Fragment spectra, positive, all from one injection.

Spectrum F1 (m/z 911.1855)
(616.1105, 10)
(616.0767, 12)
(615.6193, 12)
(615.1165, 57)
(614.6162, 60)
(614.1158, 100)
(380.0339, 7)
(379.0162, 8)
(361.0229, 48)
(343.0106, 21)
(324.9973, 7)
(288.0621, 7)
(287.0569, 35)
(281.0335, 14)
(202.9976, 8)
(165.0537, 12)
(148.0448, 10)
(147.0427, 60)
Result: Tentative composition C42H39O23+. tR 309 s.

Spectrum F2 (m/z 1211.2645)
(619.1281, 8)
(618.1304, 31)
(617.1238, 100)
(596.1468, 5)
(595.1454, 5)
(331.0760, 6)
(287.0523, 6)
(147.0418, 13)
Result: The ion is C60H52NaO26+. Some main peaks are unassigned, so the spectrum may be mixed. tR 310 s.

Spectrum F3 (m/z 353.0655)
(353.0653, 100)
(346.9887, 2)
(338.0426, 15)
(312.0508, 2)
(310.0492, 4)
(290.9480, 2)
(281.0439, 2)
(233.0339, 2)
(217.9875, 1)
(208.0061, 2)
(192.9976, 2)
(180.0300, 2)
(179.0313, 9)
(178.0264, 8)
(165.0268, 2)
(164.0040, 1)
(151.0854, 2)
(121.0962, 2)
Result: No confident formula. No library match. tR 332 s.

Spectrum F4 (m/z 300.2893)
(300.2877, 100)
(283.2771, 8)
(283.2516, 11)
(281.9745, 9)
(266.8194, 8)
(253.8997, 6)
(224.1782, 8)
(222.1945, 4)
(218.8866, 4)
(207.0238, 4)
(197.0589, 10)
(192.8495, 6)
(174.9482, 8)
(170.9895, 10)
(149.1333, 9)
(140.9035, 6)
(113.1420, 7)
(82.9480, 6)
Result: Tentative composition C18H38NO2+. tR 559 s.

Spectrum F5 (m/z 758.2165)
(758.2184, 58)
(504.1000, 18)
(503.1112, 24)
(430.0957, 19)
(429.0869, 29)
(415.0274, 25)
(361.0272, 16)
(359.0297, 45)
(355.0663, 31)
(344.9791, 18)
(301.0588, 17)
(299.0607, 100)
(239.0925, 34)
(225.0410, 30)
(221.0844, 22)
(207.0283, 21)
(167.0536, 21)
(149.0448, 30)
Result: Reads as siloxane background ion. tR 567 s.

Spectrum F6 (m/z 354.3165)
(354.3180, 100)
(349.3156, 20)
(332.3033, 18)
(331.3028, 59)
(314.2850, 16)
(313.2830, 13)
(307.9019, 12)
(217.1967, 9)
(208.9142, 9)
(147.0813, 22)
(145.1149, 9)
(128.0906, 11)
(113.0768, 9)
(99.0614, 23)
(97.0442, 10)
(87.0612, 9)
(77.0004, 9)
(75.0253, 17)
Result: No confident formula. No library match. tR 677 s.

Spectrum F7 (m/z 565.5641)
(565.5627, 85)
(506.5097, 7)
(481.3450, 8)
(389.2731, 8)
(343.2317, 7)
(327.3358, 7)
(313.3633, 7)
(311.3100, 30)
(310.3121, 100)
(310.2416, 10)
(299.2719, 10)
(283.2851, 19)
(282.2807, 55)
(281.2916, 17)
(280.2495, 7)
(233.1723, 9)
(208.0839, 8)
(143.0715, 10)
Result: Tentative composition C36H73N2O2+. A better scan would help confirm this. tR 766 s.

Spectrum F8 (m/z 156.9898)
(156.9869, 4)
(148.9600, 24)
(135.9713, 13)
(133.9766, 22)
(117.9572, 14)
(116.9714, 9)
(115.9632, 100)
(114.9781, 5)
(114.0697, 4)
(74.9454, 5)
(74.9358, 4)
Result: Reads as inorganic or metal-containing ion. tR 793 s.

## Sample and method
Instrument: maXis
Method: maXis
Run type: standard
Material: tiliroside
Project: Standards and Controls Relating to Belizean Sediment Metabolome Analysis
